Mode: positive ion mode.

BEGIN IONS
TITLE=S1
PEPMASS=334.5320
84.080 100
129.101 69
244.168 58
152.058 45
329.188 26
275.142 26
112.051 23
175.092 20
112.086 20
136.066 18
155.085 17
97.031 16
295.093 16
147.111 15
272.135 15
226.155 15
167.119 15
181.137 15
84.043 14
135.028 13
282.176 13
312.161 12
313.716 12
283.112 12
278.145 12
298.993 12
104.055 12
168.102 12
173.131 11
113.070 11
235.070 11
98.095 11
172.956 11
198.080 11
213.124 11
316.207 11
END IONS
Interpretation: Low-mass fragments fit 113.070 C5H9N2O+, 112.086 C5H10N3+, 84.080 C5H10N+. Possible markers: 84.080 (lysine or pipecolate immonium). Formula: undetermined. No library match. Retention time: 1.0 min.

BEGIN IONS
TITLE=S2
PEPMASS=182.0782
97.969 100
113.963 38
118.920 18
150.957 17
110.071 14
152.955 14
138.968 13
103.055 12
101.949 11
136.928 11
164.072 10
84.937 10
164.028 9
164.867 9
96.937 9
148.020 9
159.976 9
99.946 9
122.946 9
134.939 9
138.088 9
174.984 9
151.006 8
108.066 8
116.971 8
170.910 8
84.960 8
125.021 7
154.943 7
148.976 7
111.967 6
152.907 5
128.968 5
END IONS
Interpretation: Low-mass fragments fit 108.066 C3H10NO3+. Formula: undetermined. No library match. Retention time: 2.1 min.

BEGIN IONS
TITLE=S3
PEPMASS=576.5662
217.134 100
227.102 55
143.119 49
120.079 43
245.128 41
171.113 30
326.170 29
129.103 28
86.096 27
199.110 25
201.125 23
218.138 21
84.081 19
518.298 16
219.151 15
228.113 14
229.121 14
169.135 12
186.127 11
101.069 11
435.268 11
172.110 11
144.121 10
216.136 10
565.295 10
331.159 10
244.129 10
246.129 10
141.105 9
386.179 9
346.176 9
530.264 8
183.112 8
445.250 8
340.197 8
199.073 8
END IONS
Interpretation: Low-mass fragments fit 86.096 C5H12N+, 84.081 C5H10N+. Possible markers: 86.096 (leucine or isoleucine immonium), 84.081 (lysine or pipecolate immonium). Formula: undetermined. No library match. Retention time: 2.6 min.

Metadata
Sample origin: Fusobacterium nucleatum
Instrument: maXis
Extract: methanol
Time: 72 h anaerobic incubation
Material: bacterial culture
Strain: Fusobacterium nucleatum subsp. polymorphum F0401
Method: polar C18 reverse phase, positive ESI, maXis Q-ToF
Medium: fecal culture medium with bile salts
Data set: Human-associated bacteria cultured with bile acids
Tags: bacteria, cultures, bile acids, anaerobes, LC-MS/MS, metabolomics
